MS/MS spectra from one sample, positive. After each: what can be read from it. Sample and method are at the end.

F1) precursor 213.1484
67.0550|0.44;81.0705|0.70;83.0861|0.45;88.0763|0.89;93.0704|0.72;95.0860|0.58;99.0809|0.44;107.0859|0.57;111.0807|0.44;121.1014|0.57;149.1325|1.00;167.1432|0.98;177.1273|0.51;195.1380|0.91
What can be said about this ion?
C12H21O3+; most likely C12H20O3 as [M+H]+. No structure assigned. Retention 9.0 min.
Annotated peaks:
- 67.0550 = C5H7+
- 81.0705 = C6H9+
- 83.0861 = C6H11+
- 93.0704 = C7H9+
- 95.0860 = C7H11+
- 99.0809 = C6H11O+
- 107.0859 = C8H11+
- 111.0807 = C7H11O+
- 149.1325 = C11H17+ loss of CH2O2 + H2O
- 167.1432 = C11H19O+ loss of CH2O2
- 177.1273 = C12H17O+ loss of 2 H2O
- 195.1380 = C12H19O2+ loss of H2O

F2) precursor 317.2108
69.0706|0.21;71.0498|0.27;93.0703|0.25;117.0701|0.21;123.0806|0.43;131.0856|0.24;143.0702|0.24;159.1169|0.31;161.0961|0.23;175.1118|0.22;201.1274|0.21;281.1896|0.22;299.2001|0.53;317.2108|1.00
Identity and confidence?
Ion formula C20H29O3+; adduct and structure open. Retention 9.1 min.
Annotated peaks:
- 69.0706 = C5H9+
- 71.0498 = C4H7O+
- 93.0703 = C7H9+
- 117.0701 = C9H9+
- 123.0806 = C8H11O+
- 131.0856 = C10H11+
- 143.0702 = C7H11O3+
- 159.1169 = C12H15+
- 161.0961 = C11H13O+
- 175.1118 = C12H15O+
- 201.1274 = C14H17O+
- 317.2108 = C20H29O3+ precursor

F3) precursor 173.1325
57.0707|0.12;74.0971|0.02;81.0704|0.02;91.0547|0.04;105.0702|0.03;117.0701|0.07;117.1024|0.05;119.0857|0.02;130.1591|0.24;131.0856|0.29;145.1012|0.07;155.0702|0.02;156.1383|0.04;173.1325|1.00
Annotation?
Ion formula probably C13H17+. Another ion of the same compound would help confirm this. Retention 9.2 min.
Annotated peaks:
- 57.0707 = C4H9+
- 81.0704 = C6H9+ loss of C7H8
- 91.0547 = C7H7+ loss of C6H10
- 105.0702 = C8H9+ loss of C5H8
- 117.0701 = C9H9+ loss of C4H8
- 119.0857 = C9H11+ loss of C4H6
- 131.0856 = C10H11+ loss of C3H6
- 145.1012 = C11H13+ loss of C2H4
- 173.1325 = C13H17+ precursor

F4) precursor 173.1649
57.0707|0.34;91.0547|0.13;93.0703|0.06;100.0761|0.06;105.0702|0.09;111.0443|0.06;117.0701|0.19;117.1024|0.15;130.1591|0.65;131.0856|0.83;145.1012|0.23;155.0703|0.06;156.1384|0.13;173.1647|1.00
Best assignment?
C9H21N2O+; most likely C9H20N2O as [M+H]+. No structure assigned. Likely class: Organic carbonic acids and derivatives. Retention 9.2 min.
Annotated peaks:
- 57.0707 = C4H9+
- 91.0547 = C7H7+ loss of C2H14N2O
- 93.0703 = C7H9+ loss of C2H12N2O
- 100.0761 = C5H10NO+ loss of C4H11N
- 117.1024 = C5H13N2O+ loss of C4H8
- 130.1591 = C8H20N+ loss of HNCO
- 156.1384 = C9H18NO+ loss of NH3
- 173.1647 = C9H21N2O+ precursor
Ranked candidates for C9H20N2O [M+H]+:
- 1,1-dibutylurea, CCCCN(CCCC)C(N)=O, p=0.20
- not listed, p=0.80

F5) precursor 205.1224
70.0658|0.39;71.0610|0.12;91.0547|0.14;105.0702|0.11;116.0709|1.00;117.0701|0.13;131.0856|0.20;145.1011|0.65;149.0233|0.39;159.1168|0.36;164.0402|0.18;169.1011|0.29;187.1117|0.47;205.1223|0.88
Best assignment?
Losses from the precursor: H2O to 187.1117, 2 H2O to 169.1011, CH2O2 to 159.1168, C2H4O2 to 145.1011. Fragments with one fitting formula: 159.1168 C12H15+, 145.1011 C11H13+, 131.0856 C10H11+, 117.0701 C9H9+, 105.0702 C8H9+, 91.0547 C7H7+, 71.0610 C3H7N2+, 70.0658 C4H8N+. Often a marker: 70.0658 (proline immonium); isomers are possible. Retention 9.2 min.

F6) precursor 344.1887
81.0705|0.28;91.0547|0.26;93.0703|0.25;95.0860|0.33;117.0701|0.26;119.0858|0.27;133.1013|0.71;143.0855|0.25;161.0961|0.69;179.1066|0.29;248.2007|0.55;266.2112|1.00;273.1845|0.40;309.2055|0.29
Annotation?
Ion formula probably C17H30NO4S+. Retention 9.2 min.
Annotated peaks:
- 81.0705 = C6H9+
- 91.0547 = C7H7+
- 93.0703 = C7H9+
- 95.0860 = C7H11+
- 117.0701 = C9H9+
- 119.0858 = C9H11+
- 133.1013 = C10H13+
- 143.0855 = C11H11+
- 161.0961 = C11H13O+
- 179.1066 = C11H15O2+
- 248.2007 = C16H26NO+ loss of CH4O3S
- 266.2112 = C16H28NO2+ loss of CH2O2S

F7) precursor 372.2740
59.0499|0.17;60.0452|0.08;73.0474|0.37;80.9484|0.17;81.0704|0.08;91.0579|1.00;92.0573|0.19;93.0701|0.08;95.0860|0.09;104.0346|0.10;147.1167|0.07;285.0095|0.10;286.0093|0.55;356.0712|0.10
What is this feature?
Ion formula probably C20H38NO5+. Some main peaks are unassigned, so the spectrum may be mixed. Retention 9.2 min.

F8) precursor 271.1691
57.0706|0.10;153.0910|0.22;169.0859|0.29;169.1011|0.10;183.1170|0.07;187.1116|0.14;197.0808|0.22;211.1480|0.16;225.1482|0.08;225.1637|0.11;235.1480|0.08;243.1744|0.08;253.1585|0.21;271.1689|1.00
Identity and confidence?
Ion formula probably C18H23O2+. Retention 9.4 min.
Annotated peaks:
- 57.0706 = C4H9+
- 153.0910 = C9H13O2+
- 169.1011 = C13H13+
- 183.1170 = C14H15+ loss of C4H8O2
- 187.1116 = C13H15O+ loss of C5H8O
- 211.1480 = C16H19+ loss of C2H4O2
- 225.1637 = C17H21+ loss of CH2O2
- 235.1480 = C18H19+ loss of 2 H2O
- 243.1744 = C17H23O+ loss of CO
- 253.1585 = C18H21O+ loss of H2O
- 271.1689 = C18H23O2+ precursor

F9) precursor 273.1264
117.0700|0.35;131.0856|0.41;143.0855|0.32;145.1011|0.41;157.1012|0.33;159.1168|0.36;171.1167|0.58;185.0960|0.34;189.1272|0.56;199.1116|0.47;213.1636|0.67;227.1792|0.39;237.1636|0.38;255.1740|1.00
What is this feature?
Ion formula probably C20H17O+. Possibly formed in the source. Retention 9.4 min.

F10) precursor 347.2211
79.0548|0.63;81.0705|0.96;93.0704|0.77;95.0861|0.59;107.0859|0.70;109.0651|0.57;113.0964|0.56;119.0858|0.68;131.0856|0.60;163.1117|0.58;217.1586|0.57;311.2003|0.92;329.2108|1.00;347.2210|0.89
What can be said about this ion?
Ion formula C21H31O4+; adduct and structure open. Retention 9.4 min.
Annotated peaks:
- 79.0548 = C6H7+
- 81.0705 = C6H9+
- 93.0704 = C7H9+
- 95.0861 = C7H11+
- 107.0859 = C8H11+
- 109.0651 = C7H9O+
- 113.0964 = C7H13O+
- 119.0858 = C9H11+
- 131.0856 = C10H11+
- 163.1117 = C11H15O+
- 217.1586 = C15H21O+
- 347.2210 = C21H31O4+ precursor

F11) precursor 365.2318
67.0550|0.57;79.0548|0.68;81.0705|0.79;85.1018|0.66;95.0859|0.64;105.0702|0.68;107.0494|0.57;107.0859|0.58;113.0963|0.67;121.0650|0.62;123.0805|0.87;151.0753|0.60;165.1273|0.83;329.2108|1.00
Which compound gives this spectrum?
Ion formula C21H33O5+; adduct and structure open. Retention 9.4 min.
Annotated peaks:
- 67.0550 = C5H7+
- 79.0548 = C6H7+
- 81.0705 = C6H9+
- 85.1018 = C6H13+
- 95.0859 = C7H11+
- 105.0702 = C8H9+
- 107.0494 = C7H7O+
- 107.0859 = C8H11+
- 113.0963 = C7H13O+
- 121.0650 = C8H9O+
- 123.0805 = C8H11O+
- 151.0753 = C9H11O2+
- 165.1273 = C11H17O+

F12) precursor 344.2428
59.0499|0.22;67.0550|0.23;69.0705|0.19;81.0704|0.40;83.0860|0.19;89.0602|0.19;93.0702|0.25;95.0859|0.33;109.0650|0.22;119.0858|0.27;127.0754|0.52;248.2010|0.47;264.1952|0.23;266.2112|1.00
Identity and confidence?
Ion formula probably C18H34NO5+. Retention 9.5 min.
Annotated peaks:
- 59.0499 = C3H7O+
- 67.0550 = C5H7+
- 69.0705 = C5H9+
- 81.0704 = C6H9+
- 83.0860 = C6H11+
- 93.0702 = C7H9+
- 95.0859 = C7H11+
- 109.0650 = C7H9O+
- 119.0858 = C9H11+
- 127.0754 = C7H11O2+
- 248.2010 = C16H26NO+ loss of C2H8O4
- 266.2112 = C16H28NO2+ loss of C2H6O3

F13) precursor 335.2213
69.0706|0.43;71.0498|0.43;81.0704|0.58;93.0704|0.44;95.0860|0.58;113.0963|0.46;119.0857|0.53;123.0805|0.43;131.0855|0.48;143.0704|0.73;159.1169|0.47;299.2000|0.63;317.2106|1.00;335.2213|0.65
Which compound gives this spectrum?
Ion formula C20H31O4+; adduct and structure open. Retention 9.5 min.
Annotated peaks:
- 69.0706 = C5H9+
- 71.0498 = C4H7O+
- 81.0704 = C6H9+
- 93.0704 = C7H9+
- 95.0860 = C7H11+
- 113.0963 = C7H13O+
- 119.0857 = C9H11+
- 123.0805 = C8H11O+
- 131.0855 = C10H11+
- 143.0704 = C7H11O3+
- 159.1169 = C12H15+
- 335.2213 = C20H31O4+ precursor

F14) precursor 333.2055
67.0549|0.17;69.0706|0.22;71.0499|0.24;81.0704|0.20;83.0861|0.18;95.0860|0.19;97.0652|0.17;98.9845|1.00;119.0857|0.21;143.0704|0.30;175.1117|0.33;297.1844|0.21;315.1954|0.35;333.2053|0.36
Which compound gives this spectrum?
Ion formula C20H29O4+; adduct and structure open. Retention 9.5 min.
Annotated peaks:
- 67.0549 = C5H7+
- 69.0706 = C5H9+
- 71.0499 = C4H7O+
- 81.0704 = C6H9+
- 83.0861 = C6H11+
- 95.0860 = C7H11+
- 97.0652 = C6H9O+
- 119.0857 = C9H11+
- 143.0704 = C7H11O3+
- 175.1117 = C12H15O+
- 315.1954 = C20H27O3+ loss of H2O
- 333.2053 = C20H29O4+ precursor

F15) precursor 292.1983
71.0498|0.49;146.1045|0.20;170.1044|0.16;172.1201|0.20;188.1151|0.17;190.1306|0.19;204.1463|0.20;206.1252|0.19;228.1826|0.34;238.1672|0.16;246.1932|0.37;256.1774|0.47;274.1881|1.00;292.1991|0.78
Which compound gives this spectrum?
Ion formula probably C18H27O3+. The selected precursor is its M+1 isotope peak. Retention 9.5 min.

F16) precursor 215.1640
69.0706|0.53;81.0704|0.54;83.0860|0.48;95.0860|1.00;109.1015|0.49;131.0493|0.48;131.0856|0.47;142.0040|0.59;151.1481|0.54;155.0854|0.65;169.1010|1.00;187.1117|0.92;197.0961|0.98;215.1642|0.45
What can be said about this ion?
Ion formula probably C12H23O3+. Retention 9.6 min.

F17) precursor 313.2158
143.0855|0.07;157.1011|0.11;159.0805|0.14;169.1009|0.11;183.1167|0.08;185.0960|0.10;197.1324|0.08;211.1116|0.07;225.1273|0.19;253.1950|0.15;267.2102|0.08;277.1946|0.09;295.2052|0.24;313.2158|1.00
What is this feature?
Ion formula C21H29O2+; adduct and structure open. Retention 9.6 min.
Annotated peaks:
- 143.0855 = C11H11+
- 157.1011 = C12H13+
- 159.0805 = C11H11O+
- 169.1009 = C13H13+
- 183.1167 = C14H15+
- 185.0960 = C13H13O+
- 197.1324 = C15H17+
- 211.1116 = C15H15O+
- 225.1273 = C16H17O+ loss of C5H12O
- 253.1950 = C19H25+ loss of C2H4O2
- 313.2158 = C21H29O2+ precursor

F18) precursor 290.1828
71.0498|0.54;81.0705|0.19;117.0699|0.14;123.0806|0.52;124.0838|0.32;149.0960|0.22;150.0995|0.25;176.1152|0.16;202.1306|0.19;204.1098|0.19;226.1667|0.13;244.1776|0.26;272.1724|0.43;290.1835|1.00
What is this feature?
Ion formula C18H25O3+; adduct and structure open. The selected precursor is its M+1 isotope peak. Retention 9.6 min.

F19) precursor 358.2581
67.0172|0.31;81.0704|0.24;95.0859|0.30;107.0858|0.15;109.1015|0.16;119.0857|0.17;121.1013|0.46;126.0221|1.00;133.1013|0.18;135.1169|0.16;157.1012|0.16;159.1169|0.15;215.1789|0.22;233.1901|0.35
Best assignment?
Ion formula probably C19H36NO5+. Retention 9.6 min.
Annotated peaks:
- 67.0172 = C4H3O+
- 81.0704 = C6H9+
- 95.0859 = C7H11+
- 107.0858 = C8H11+
- 109.1015 = C8H13+
- 119.0857 = C9H11+
- 133.1013 = C10H13+
- 135.1169 = C10H15+
- 157.1012 = C12H13+
- 159.1169 = C12H15+
- 233.1901 = C16H25O+

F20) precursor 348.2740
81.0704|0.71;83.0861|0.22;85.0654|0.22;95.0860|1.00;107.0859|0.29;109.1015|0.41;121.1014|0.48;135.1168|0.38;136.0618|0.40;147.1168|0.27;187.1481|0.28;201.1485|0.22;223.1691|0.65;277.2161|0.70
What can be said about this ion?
Ion formula probably C18H38NO5+. Retention 9.6 min.
Annotated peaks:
- 81.0704 = C6H9+
- 83.0861 = C6H11+
- 85.0654 = C5H9O+
- 95.0860 = C7H11+
- 107.0859 = C8H11+
- 109.1015 = C8H13+
- 135.1168 = C10H15+
- 136.0618 = C4H10NO4+
- 147.1168 = C11H15+
- 187.1481 = C14H19+
- 201.1485 = C11H21O3+
- 277.2161 = C18H29O2+ loss of H9NO3

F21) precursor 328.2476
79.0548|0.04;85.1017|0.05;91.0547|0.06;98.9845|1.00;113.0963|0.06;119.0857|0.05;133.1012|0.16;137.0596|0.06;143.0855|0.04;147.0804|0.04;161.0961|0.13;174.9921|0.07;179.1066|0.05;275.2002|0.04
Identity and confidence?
C18H34NO4+; most likely C18H30O4 as [M+NH4]+. No structure assigned. Some main peaks are unassigned, so the spectrum may be mixed. Retention 9.7 min.

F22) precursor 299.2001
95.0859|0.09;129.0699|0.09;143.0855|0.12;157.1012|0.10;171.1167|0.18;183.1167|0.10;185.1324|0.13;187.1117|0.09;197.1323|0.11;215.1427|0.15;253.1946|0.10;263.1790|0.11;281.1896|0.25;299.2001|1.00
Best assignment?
Ion formula C20H27O2+; adduct and structure open. Retention 9.7 min.
Annotated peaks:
- 95.0859 = C7H11+
- 129.0699 = C10H9+
- 143.0855 = C11H11+
- 157.1012 = C12H13+
- 171.1167 = C13H15+
- 183.1167 = C14H15+
- 185.1324 = C14H17+
- 187.1117 = C13H15O+
- 197.1323 = C15H17+
- 215.1427 = C15H19O+ loss of C5H8O
- 299.2001 = C20H27O2+ precursor
Ranked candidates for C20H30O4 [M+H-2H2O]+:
- Prostaglandin J2, CCCCCC(O)C=CC1C(=O)C=CC1CC=CCCCC(=O)O, p=0.12
- not listed, p=0.88

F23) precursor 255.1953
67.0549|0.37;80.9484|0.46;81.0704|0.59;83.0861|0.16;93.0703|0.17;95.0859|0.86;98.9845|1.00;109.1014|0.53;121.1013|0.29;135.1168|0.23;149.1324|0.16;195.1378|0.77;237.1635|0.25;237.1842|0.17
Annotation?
Ion formula C15H27O3+; adduct and structure open. Retention 9.7 min.
Annotated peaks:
- 67.0549 = C5H7+
- 81.0704 = C6H9+
- 83.0861 = C6H11+
- 93.0703 = C7H9+
- 95.0859 = C7H11+
- 109.1014 = C8H13+
- 135.1168 = C10H15+
- 149.1324 = C11H17+
- 195.1378 = C12H19O2+ loss of C3H8O
Ranked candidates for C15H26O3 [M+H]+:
- 6-Acetoxydihydrotheaspirane, CC(=O)OC1(C)CCCC(C)(C)C12CCC(C)O2, p=0.05
- oxacyclohexadecane-2,12-dione, O=C1CCCCCCCCCC(=O)OCCCC1, p=0.05
- Oxacyclohexadecane-2,13-dione, O=C1CCCCCCCCCCC(=O)OCCC1, p=0.04
- not listed, p=0.86

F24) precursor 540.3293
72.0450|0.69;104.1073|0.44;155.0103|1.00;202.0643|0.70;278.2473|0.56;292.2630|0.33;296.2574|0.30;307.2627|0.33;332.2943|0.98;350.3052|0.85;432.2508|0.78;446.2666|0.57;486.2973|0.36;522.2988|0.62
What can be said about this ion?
Fragments with one fitting formula: 104.1073 C5H14NO+, 72.0450 C3H6NO+. Often a marker: 104.1073 (choline); isomers are possible. Retention 9.8 min.

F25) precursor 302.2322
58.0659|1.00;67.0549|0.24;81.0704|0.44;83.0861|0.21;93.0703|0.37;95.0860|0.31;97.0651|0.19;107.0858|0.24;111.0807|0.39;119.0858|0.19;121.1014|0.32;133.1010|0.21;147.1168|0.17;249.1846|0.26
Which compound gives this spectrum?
Ion formula probably C16H32NO4+. Retention 9.8 min.
Annotated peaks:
- 58.0659 = C3H8N+
- 67.0549 = C5H7+
- 81.0704 = C6H9+
- 83.0861 = C6H11+
- 93.0703 = C7H9+
- 95.0860 = C7H11+
- 97.0651 = C6H9O+
- 107.0858 = C8H11+
- 111.0807 = C7H11O+
- 119.0858 = C9H11+
- 133.1010 = C10H13+
- 147.1168 = C11H15+
- 249.1846 = C16H25O2+ loss of 2 H2O + NH3

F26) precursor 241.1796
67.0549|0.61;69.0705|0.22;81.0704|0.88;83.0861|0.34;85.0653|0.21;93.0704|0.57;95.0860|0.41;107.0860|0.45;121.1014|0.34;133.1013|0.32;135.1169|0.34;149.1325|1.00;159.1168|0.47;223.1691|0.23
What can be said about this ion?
Tentatively the lipid FA 12:2;O ethyl ester (C14H24O3, [M+H]+). Retention 10.0 min.
Annotated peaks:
- 67.0549 = C5H7+
- 69.0705 = C5H9+
- 81.0704 = C6H9+
- 83.0861 = C6H11+
- 85.0653 = C5H9O+
- 93.0704 = C7H9+
- 95.0860 = C7H11+
- 107.0860 = C8H11+
- 135.1169 = C10H15+
- 149.1325 = C11H17+ loss of C3H8O3
- 159.1168 = C12H15+ loss of C2H10O3
- 223.1691 = C14H23O2+ loss of H2O

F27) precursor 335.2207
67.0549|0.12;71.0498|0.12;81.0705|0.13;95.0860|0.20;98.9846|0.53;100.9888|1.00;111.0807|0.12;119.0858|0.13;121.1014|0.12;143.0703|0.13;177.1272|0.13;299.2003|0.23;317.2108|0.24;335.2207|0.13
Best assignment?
Ion formula probably C20H31O4+. Retention 10.0 min.

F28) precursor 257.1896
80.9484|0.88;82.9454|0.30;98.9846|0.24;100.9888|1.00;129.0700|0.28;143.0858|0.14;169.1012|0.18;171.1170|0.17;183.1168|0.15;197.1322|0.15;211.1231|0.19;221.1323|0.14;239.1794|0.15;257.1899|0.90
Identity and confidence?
Ion formula probably C18H25O+. Retention 10.1 min.

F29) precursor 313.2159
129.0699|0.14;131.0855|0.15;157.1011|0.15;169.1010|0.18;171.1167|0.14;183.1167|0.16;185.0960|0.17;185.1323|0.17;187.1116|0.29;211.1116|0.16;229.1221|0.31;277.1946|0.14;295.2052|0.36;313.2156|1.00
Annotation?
Ion formula C21H29O2+; adduct and structure open. Retention 10.2 min.
Annotated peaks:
- 129.0699 = C10H9+
- 131.0855 = C10H11+
- 157.1011 = C12H13+
- 169.1010 = C13H13+
- 171.1167 = C13H15+
- 183.1167 = C14H15+
- 185.0960 = C13H13O+
- 185.1323 = C14H17+
- 187.1116 = C13H15O+
- 211.1116 = C15H15O+
- 229.1221 = C15H17O2+ loss of C6H12
- 313.2156 = C21H29O2+ precursor

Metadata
Source given for the study: Bathymodiolus antarcticus|1684310
MS platform: Q Exactive
Preparation in this study: Gill filament tissue extracts analysed by UPLC-MS/MS on a Q Exactive.
Material: gill filament
Study: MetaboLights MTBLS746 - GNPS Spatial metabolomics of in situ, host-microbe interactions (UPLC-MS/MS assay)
